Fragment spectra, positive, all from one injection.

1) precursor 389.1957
++++, > 50 %: 389.1942 [precursor]
+++, 15–50 %: 81.0700 [C6H9+], 95.0855 [C7H11+], 107.0855 [C8H11+], 109.0650 [C7H9O+], 109.1011 [C8H13+], 119.0857 [C9H11+], 121.1012, 123.0806 [C8H11O+], 133.1011 [C10H13+], 145.1014 [C11H13+], 149.0962 [C10H13O+], 159.1169 [C12H15+], 171.1170 [C13H15+], 325.1794 [C21H25O3+ (loss of CH2O2 + H2O)], 343.1906 [C21H27O4+ (loss of CH2O2)], 353.1735, 353.2142, 371.1844 [C22H27O5+ (loss of H2O)], 371.2232
++, 4–15 %: 93.0700 [C7H9+], 135.0806 [C9H11O+], 173.0965 [C12H13O+], 173.1323 [C13H17+], 187.1121 [C13H15O+], 199.1114 [C14H15O+ (loss of C8H14O5)], 283.1693 [C19H23O2+ (loss of C3H6O4)], 325.2164
ID: C22H29O6+; most likely C22H28O6 as [M+H]+. No structure assigned. Confidence 0.77. RT = 8.6 min

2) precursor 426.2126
++++, > 50 %: 123.0804 [C8H11O+], 391.1715, 409.1849 [C21H29O8+ (loss of NH3)]
+++, 15–50 %: 81.0701 [C6H9+], 93.0698 [C7H9+], 95.0492 [C6H7O+], 95.0855 [C7H11+], 97.0646 [C6H9O+], 105.0700 [C8H9+], 107.0855 [C8H11+], 109.0649 [C7H9O+], 109.1014 [C8H13+], 119.0854 [C9H11+], 121.1011, 133.1011 [C10H13+], 135.0805 [C9H11O+], 137.0961 [C9H13O+], 145.1011 [C11H13+], 147.1167 [C11H15+], 149.0962 [C10H13O+], 159.1166 [C12H15+], 161.0957 [C11H13O+], 163.1116 [C11H15O+], 194.1182 [C11H16NO2+], 345.2064, 373.1996, 391.2123, 398.3058
ID: Ion formula probably C21H32NO8+. Confidence 0.65. RT = 8.6 min

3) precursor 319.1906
++++, > 50 %: 273.1848 [C18H25O2+ (loss of CH2O2)], 283.2054, 301.1798 [C19H25O3+ (loss of H2O)], 319.1894 [precursor]
+++, 15–50 %: 81.0700 [C6H9+], 93.0698 [C7H9+], 95.0855 [C7H11+], 105.0699 [C8H9+], 107.0854 [C8H11+], 109.1012 [C8H13+], 119.0854 [C9H11+], 121.1010, 123.0805 [C8H11O+ (loss of C11H16O3)], 133.1011 [C10H13+ (loss of C9H14O4)], 135.0803 [C9H11O+ (loss of C10H16O3)], 145.1011 [C11H13+ (loss of C8H14O4)], 147.1165 [C11H15+ (loss of C8H12O4)], 157.1011 [C12H13+ (loss of C7H14O4)], 159.1168 [C12H15+ (loss of C7H12O4)], 171.1168 [C13H15+ (loss of C6H12O4)], 173.1324 [C13H17+ (loss of C6H10O4)], 185.1322 [C14H17+ (loss of C5H10O4)], 199.1481 [C15H19+ (loss of C4H8O4)], 227.1432 [C16H19O+ (loss of C3H8O3)], 255.1743 [C18H23O+ (loss of CH2O2 + H2O)], 255.2105, 283.1695 [C19H23O2+ (loss of 2 H2O)], 301.2160
ID: The ion is C19H27O4+. Confidence 1.00. RT = 8.7 min

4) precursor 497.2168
++++, > 50 %: 255.1379 [C17H19O2+]
+++, 15–50 %: 95.0854 [C7H11+], 107.0855 [C8H11+], 109.1011 [C8H13+], 119.0855 [C9H11+], 121.1010, 133.1013 [C10H13+], 135.0805 [C9H11O+], 145.1011 [C11H13+], 227.1428 [C16H19O+], 229.1223 [C15H17O2+], 433.1955, 451.2062
++, 4–15 %: 81.0699 [C6H9+], 93.0698 [C7H9+], 105.0700 [C8H9+], 109.0647 [C7H9O+], 137.0959 [C9H13O+], 151.0753 [C9H11O2+], 159.1170 [C12H15+], 161.0957 [C11H13O+], 173.0962 [C12H13O+], 173.1329 [C13H17+], 175.1116 [C12H15O+], 187.1116 [C13H15O+], 213.1275 [C15H17O+], 387.1947, 415.1876
ID: Ion formula probably C26H34NaO8+. This ion alone may not settle the call. Confidence 0.71. RT = 8.7 min

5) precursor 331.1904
++++, > 50 %: 229.1347, 331.1899 [precursor]
+++, 15–50 %: 81.0701 [C6H9+], 95.0856 [C7H11+], 107.0853 [C8H11+], 119.0855 [C9H11+], 121.1011, 257.1267, 267.1742 [C19H23O+ (loss of CH2O2 + H2O)], 271.1413, 285.1849 [C19H25O2+ (loss of CH2O2)], 295.1689 [C20H23O2+ (loss of 2 H2O)], 303.1694, 313.1437, 313.1798 [C20H25O3+ (loss of H2O)]
++, 4–15 %: 105.0700 [C8H9+], 109.1012 [C8H13+], 133.1011 [C10H13+ (loss of C10H14O4)], 135.0804 [C9H11O+ (loss of C11H16O3)], 145.1010 [C11H13+ (loss of C9H14O4)], 157.1013 [C12H13+ (loss of C8H14O4)], 159.1166 [C12H15+ (loss of C8H12O4)], 161.0961 [C11H13O+ (loss of C9H14O3)], 171.1169 [C13H15+ (loss of C7H12O4)], 173.0960 [C12H13O+ (loss of C8H14O3)], 271.1701 [C18H23O2+ (loss of C2H4O2)], 285.1489 [C18H21O3+ (loss of C2H6O)], 299.1370
ID: The ion is C20H27O4+. Confidence 1.00. RT = 8.7 min

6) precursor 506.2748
++++, > 50 %: 471.2341, 489.2508
+++, 15–50 %: 93.0698 [C7H9+], 95.0854 [C7H11+], 107.0855 [C8H11+], 109.1014 [C8H13+], 119.0854 [C9H11+], 121.1010, 133.1013 [C10H13+], 135.0802 [C9H11O+], 135.1166 [C10H15+], 145.1012 [C11H13+], 147.1169 [C11H15+], 149.0962 [C10H13O+], 159.1167 [C12H15+], 161.0959 [C11H13O+], 163.1115 [C11H15O+], 171.1170 [C13H15+], 175.1117 [C12H15O+], 187.1118 [C13H15O+], 191.1058 [C12H15O2+], 201.1276 [C14H17O+], 217.1222 [C14H17O2+], 407.2186, 425.2299, 443.2503 [C22H37NO8+•], 453.2162, 453.2686
ID: Ion formula probably C27H40NO8+. Confidence 0.59. RT = 8.7 min

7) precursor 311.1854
++++, > 50 %: 153.0546 [C8H9O3+ (loss of C9H18O2)], 225.1117 [C12H17O4+ (loss of C5H10O)], 237.1113 [C13H17O4+ (loss of C4H10O)], 255.1228 [C13H19O5+ (loss of C4H8)]
+++, 15–50 %: 81.0700 [C6H9+], 93.0698 [C7H9+], 95.0855 [C7H11+], 107.0854 [C8H11+], 109.0648 [C7H9O+], 119.0856 [C9H11+ (loss of C8H16O5)], 121.1012, 123.0804 [C8H11O+ (loss of C9H16O4)], 133.1012 [C10H13+ (loss of C7H14O5)], 135.0439 [C8H7O2+ (loss of C9H20O3)], 149.0962 [C10H13O+ (loss of C7H14O4)], 153.0908 [C9H13O2+ (loss of C8H14O3)], 163.1118 [C11H15O+ (loss of C6H12O4)], 165.0910 [C10H13O2+ (loss of C7H14O3)], 169.0495 [C8H9O4+ (loss of C9H18O)], 191.1066 [C12H15O2+ (loss of C5H12O3)], 193.0859 [C11H13O3+ (loss of C6H14O2)], 209.1172 [C12H17O3+ (loss of C5H10O2)], 265.1816, 275.1645 [C17H23O3+ (loss of 2 H2O)], 275.2004, 293.1173, 293.1754 [C17H25O4+ (loss of H2O)], 293.2112
ID: C17H27O5+; most likely C17H26O5 as [M+H]+. No structure assigned. Confidence 0.76. RT = 8.7 min

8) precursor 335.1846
++++, > 50 %: 335.1842 [precursor]
+++, 15–50 %: 215.1069 [C14H15O2+ (loss of C5H12O3)], 233.1172 [C14H17O3+ (loss of C5H10O2)], 317.1751 [C19H25O4+ (loss of H2O)], 317.2121
++, 4–15 %: 81.0700 [C6H9+], 93.0699 [C7H9+], 95.0855 [C7H11+], 105.0699 [C8H9+], 107.0855 [C8H11+], 109.0648 [C7H9O+], 109.1011 [C8H13+], 119.0855 [C9H11+], 121.1010, 123.0803 [C8H11O+], 133.1010 [C10H13+], 145.1010 [C11H13+ (loss of C8H14O5)], 147.1167 [C11H15+ (loss of C8H12O5)], 149.0961 [C10H13O+ (loss of C9H14O4)], 157.1011 [C12H13+ (loss of C7H14O5)], 159.1168 [C12H15+ (loss of C7H12O5)], 161.0959 [C11H13O+ (loss of C8H14O4)], 173.1323 [C13H17+ (loss of C6H10O5)], 175.1116 [C12H15O+ (loss of C7H12O4)], 187.1118 [C13H15O+ (loss of C6H12O4)], 271.1703, 289.1807 [C18H25O3+ (loss of CH2O2)], 299.2015
ID: The ion is C19H27O5+. This scan alone may not settle the call. Confidence 0.93. RT = 8.8 min

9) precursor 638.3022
++++, > 50 %: 155.0703 [C8H11O3+]
+++, 15–50 %: 87.0442 [C4H7O2+], 173.0809 [C8H13O4+], 259.1177 [C12H19O6+], 345.1545 [C16H25O8+]
++, 4–15 %: 191.0914 [C8H15O5+], 241.1071 [C12H17O5+], 277.1282 [C12H21O7+], 363.1649 [C16H27O9+]
+, ≤ 4 %: 105.0546, 327.1428, 431.1927, 449.2009
ID: [M+NH4]+ of C28H44O15, probably CC(O)CC(=O)OC(C)CC(=O)OC(C)CC(=O)OC(C)CC(=O)OC(C)CC(=O)OC(C)CC(=O)OC(C)CC(=O)O. Class: Carboxylic acids and derivatives. Confidence 0.75. RT = 8.9 min.
Ranked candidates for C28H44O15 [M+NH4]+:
- CC(O)CC(=O)OC(C)CC(=O)OC(C)CC(=O)OC(C)CC(=O)OC(C)CC(=O)OC(C)CC(=O)OC(C)CC(=O)O: 0.75
- something else: 0.25

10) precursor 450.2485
++++, > 50 %: 217.1227 [C14H17O2+], 369.2058 [C23H29O4+ (loss of CH7NO3)], 387.2168 [C23H31O5+ (loss of CH5NO2)], 397.2445, 415.2044, 415.2497, 433.2215 [C24H33O7+ (loss of NH3)]
+++, 15–50 %: 83.0493 [C5H7O+], 93.0699 [C7H9+], 95.0856 [C7H11+], 107.0855 [C8H11+], 109.0651 [C7H9O+], 109.1014 [C8H13+], 111.0804 [C7H11O+], 119.0855 [C9H11+], 121.1013, 125.0963 [C8H13O+], 127.0388 [C6H7O3+], 133.1012 [C10H13+], 135.0804 [C9H11O+], 145.1012 [C11H13+], 149.0963 [C10H13O+], 157.1014 [C12H13+], 171.1165 [C13H15+], 213.1105, 373.2003 [C22H29O5+ (loss of C2H7NO2)], 397.1921, 450.2482 [precursor]
ID: C24H36NO7+; most likely C24H32O7 as [M+NH4]+. No structure assigned. Confidence 0.83. RT = 8.9 min

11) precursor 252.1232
++++, > 50 %: 196.0603 [C9H10NO4+ (loss of C4H8)], 224.0918 [C11H14NO4+ (loss of C2H4)], 252.1230 [precursor]
++, 4–15 %: 234.1559
+, ≤ 4 %: 95.0855 [C7H11+ (loss of C6H7NO4)], 105.0701, 107.0855, 119.0854, 121.1010, 133.1006, 146.1047, 175.1116, 178.0492, 188.1512, 192.1462, 206.1621, 216.1461, 217.1587, 235.1690
ID: [M+H]+ of C13H17NO4, probably CCOC(=O)c1cc(C(=O)OCC)c(C)nc1C. Class: Pyridines and derivatives. Confidence 0.71. RT = 9.0 min.
Ranked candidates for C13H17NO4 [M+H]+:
- CCOC(=O)c1cc(C(=O)OCC)c(C)nc1C: 0.71
- diethyl 2-ethylpyridine-3,5-dicarboxylate, CCOC(=O)c1cnc(CC)c(C(=O)OCC)c1: 0.08
- something else: 0.21

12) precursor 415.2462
++++, > 50 %: 143.0104 [C2H8O5P+], 199.0731 [C6H16O5P+], 243.0994 [C8H20O6P+ (loss of C10H20O2)], 415.2457 [precursor]
+++, 15–50 %: 81.0700 [C6H9+], 83.0857 [C6H11+], 93.0699 [C7H9+], 95.0855 [C7H11+], 98.9842 [H4O4P+], 101.0961 [C6H13O+], 105.0699 [C8H9+], 107.0855 [C8H11+], 109.1013 [C8H13+], 116.0707, 119.0855 [C9H11+], 121.1013, 123.0803 [C8H11O+], 124.9999 [C2H6O4P+], 133.1014 [C10H13+], 145.1012 [C11H13+], 159.1167 [C12H15+], 161.0962 [C11H13O+], 297.1462 [C12H26O6P+ (loss of C6H14O2)], 299.1617 [C12H28O6P+ (loss of C6H12O2)], 343.1896, 369.2051, 397.1939, 397.2453
ID: [M+H]+ of C18H39O8P; probably bis(2-butoxyethyl) 2-(3-hydroxybutoxy)ethyl phosphate, CCCCOCCOP(=O)(OCCOCCCC)OCCOCCC(C)O or a near isomer. Confidence 0.78. RT = 9.1 min

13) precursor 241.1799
++++, > 50 %: 147.1167 [C11H15+ (loss of C3H10O3)], 187.1480 [C14H19+ (loss of 3 H2O)], 223.1692 [C14H23O2+ (loss of H2O)]
+++, 15–50 %: 81.0700 [C6H9+ (loss of C8H16O3)], 95.0855 [C7H11+ (loss of C7H14O3)], 97.0648 [C6H9O+ (loss of C8H16O2)], 105.0699 [C8H9+ (loss of C6H16O3)], 107.0855 [C8H11+ (loss of C6H14O3)], 121.1011, 131.0855 [C10H11+ (loss of C4H14O3)], 145.1011 [C11H13+ (loss of C3H12O3)], 205.1587 [C14H21O+ (loss of 2 H2O)]
++, 4–15 %: 79.0544 [C6H7+ (loss of C8H18O3)], 83.0856 [C6H11+ (loss of C8H14O3)], 91.0542 [C7H7+ (loss of C7H18O3)], 93.0699 [C7H9+ (loss of C7H16O3)], 109.1012 [C8H13+ (loss of C6H12O3)], 111.0804 [C7H11O+ (loss of C7H14O2)], 119.0854 [C9H11+ (loss of C5H14O3)], 123.0804 [C8H11O+ (loss of C6H14O2)], 125.0960 [C8H13O+ (loss of C6H12O2)], 135.1167 [C10H15+ (loss of C4H10O3)], 141.0909 [C8H13O2+ (loss of C6H12O)], 159.1167 [C12H15+ (loss of C2H10O3)], 163.1479 [C12H19+ (loss of C2H6O3)], 177.1635 [C13H21+ (loss of CH2O2 + H2O)], 223.1326, 241.1791 [precursor]
ID: Tentatively the lipid FA 14:2;O (C14H24O3, [M+H]+). Confidence 0.51. RT = 9.1 min

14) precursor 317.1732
++++, > 50 %: 203.1430 [C14H19O+ (loss of C3H7NaO3)], 317.1730 [precursor]
++, 4–15 %: 81.0700 [C6H9+], 93.0699 [C7H9+], 95.0855 [C7H11+], 107.0855 [C8H11+], 109.1012 [C8H13+], 119.0855 [C9H11+ (loss of C8H15NaO4)], 121.1012, 133.1011 [C10H13+ (loss of C7H13NaO4)], 135.0803 [C9H11O+ (loss of C8H15NaO3)], 145.1010 [C11H13+ (loss of C6H13NaO4)], 159.1169 [C12H15+ (loss of C5H11NaO4)], 161.0961 [C11H13O+ (loss of C6H13NaO3)], 271.1694, 271.2058, 299.1644, 299.2007
+, ≤ 4 %: 83.0856 [C6H11+], 105.0700 [C8H9+], 109.0648 [C7H9O+], 131.0855 [C10H11+ (loss of C7H15NaO4)], 147.1168 [C11H15+ (loss of C6H11NaO4)], 157.1011 [C12H13+ (loss of C5H13NaO4)], 171.1169 [C13H15+ (loss of C4H11NaO4)], 173.1327 [C13H17+ (loss of C4H9NaO4)], 197.1324 [C15H17+ (loss of C2H9NaO4)], 215.1433 [C15H19O+ (loss of C2H7NaO3)]
ID: Ion formula probably C17H26NaO4+. This ion alone may not settle the call. Confidence 0.59. RT = 9.2 min

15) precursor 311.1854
++++, > 50 %: 209.1171 [C12H17O3+ (loss of C5H10O2)], 237.1120 [C13H17O4+ (loss of C4H10O)]
+++, 15–50 %: 255.1225 [C13H19O5+ (loss of C4H8)]
++, 4–15 %: 111.0439 [C6H7O2+], 153.0545 [C8H9O3+ (loss of C9H18O2)], 181.0493 [C9H9O4+ (loss of C8H18O)], 191.1064 [C12H15O2+ (loss of C5H12O3)], 293.1747 [C17H25O4+ (loss of H2O)], 311.1855 [precursor]
+, ≤ 4 %: 181.1220
ID: C17H27O5+; most likely C17H26O5 as [M+H]+. No structure assigned. Confidence 0.83. RT = 9.3 min

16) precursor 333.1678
++++, > 50 %: 333.1672 [precursor]
+++, 15–50 %: 81.0700 [C6H9+], 315.1957
++, 4–15 %: 93.0699 [C7H9+], 95.0856 [C7H11+], 105.0700 [C8H9+], 107.0856 [C8H11+], 109.0648 [C7H9O+], 109.1012 [C8H13+], 119.0855 [C9H11+], 121.1011, 133.1011 [C10H13+], 135.0804 [C9H11O+ (loss of C8H15NaO4)], 145.1011 [C11H13+ (loss of C6H13NaO5)], 147.1168 [C11H15+ (loss of C6H11NaO5)], 149.0961 [C10H13O+ (loss of C7H13NaO4)], 157.1012 [C12H13+ (loss of C5H13NaO5)], 159.1169 [C12H15+ (loss of C5H11NaO5)], 161.0960 [C11H13O+ (loss of C6H13NaO4)], 171.1170 [C13H15+ (loss of C4H11NaO5)], 173.1324 [C13H17+ (loss of C4H9NaO5)], 185.1325 [C14H17+ (loss of C3H9NaO5)], 247.1328 [C15H19O3+ (loss of C2H7NaO2)], 269.1900, 273.1848, 287.2006, 297.1843, 315.1588
ID: C17H26NaO5+; most likely C17H26O5 as [M+Na]+. No structure assigned. This ion alone may not settle the call. Confidence 0.78. RT = 9.3 min

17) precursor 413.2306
++++, > 50 %: 243.0993 [C8H20O6P+ (loss of C10H18O2)], 413.2300 [precursor]
+++, 15–50 %: 83.0857 [C6H11+], 98.9842 [H4O4P+], 101.0961 [C6H13O+], 107.0856 [C8H11+], 121.1012, 124.9997 [C2H6O4P+], 133.1013 [C10H13+], 143.0104 [C2H8O5P+], 199.0730 [C6H16O5P+], 343.1881 [C14H32O7P+ (loss of C4H6O)], 371.2778, 395.2242
++, 4–15 %: 81.0701 [C6H9+], 93.0700 [C7H9+], 95.0856 [C7H11+], 109.0649 [C7H9O+], 109.1010 [C8H13+], 115.0755 [C6H11O2+], 119.0855 [C9H11+], 123.0803 [C8H11O+], 145.1012 [C11H13+], 149.0961 [C10H13O+], 157.1012 [C12H13+], 159.1169 [C12H15+], 299.1630, 367.2273
ID: C18H38O8P+; most likely C18H37O8P as [M+H]+. No structure assigned. Class: Organic phosphoric acids and derivatives. Confidence 0.89. RT = 9.4 min

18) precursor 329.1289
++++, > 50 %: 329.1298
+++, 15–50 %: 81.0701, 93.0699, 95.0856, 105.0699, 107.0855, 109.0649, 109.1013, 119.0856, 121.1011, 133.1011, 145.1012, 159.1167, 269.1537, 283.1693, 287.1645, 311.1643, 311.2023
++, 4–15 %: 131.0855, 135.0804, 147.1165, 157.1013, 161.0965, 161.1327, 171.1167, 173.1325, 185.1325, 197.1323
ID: Small ions: 173.1325 C13H17+, 171.1167 C13H15+, 161.1327 C12H17+, 159.1167 C12H15+, 157.1013 C12H13+, 147.1165 C11H15+, 145.1012 C11H13+, 135.0804 C9H11O+, 133.1011 C10H13+, 131.0855 C10H11+, 119.0856 C9H11+, 109.1013 C8H13+, 109.0649 C7H9O+, 107.0855 C8H11+, 105.0699 C8H9+, 95.0856 C7H11+, 93.0699 C7H9+, 81.0701 C6H9+. No formula scored well. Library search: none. RT = 9.5 min

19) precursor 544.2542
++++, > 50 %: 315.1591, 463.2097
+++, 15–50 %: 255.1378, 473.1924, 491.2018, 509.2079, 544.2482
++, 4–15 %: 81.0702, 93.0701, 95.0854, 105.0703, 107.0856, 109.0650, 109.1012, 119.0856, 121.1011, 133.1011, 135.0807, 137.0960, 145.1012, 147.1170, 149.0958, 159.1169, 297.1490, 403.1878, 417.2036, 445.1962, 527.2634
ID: Small ions: 159.1169 C12H15+, 149.0958 C10H13O+, 147.1170 C11H15+, 145.1012 C11H13+, 137.0960 C9H13O+, 135.0807 C9H11O+, 133.1011 C10H13+, 119.0856 C9H11+, 109.1012 C8H13+, 109.0650 C7H9O+, 107.0856 C8H11+, 105.0703 C8H9+, 95.0854 C7H11+, 93.0701 C7H9+, 81.0702 C6H9+. No formula scored well. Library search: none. RT = 9.5 min

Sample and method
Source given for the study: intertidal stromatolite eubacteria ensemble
Mass spectrometer: Q Exactive
Sample metadata: extract: methanol (100%); setting: stromatolite barrage pool; method: C18 reverse phase, positive ESI, Q Exactive; site: S4; material: pool water (dissolved organic matter)
Project: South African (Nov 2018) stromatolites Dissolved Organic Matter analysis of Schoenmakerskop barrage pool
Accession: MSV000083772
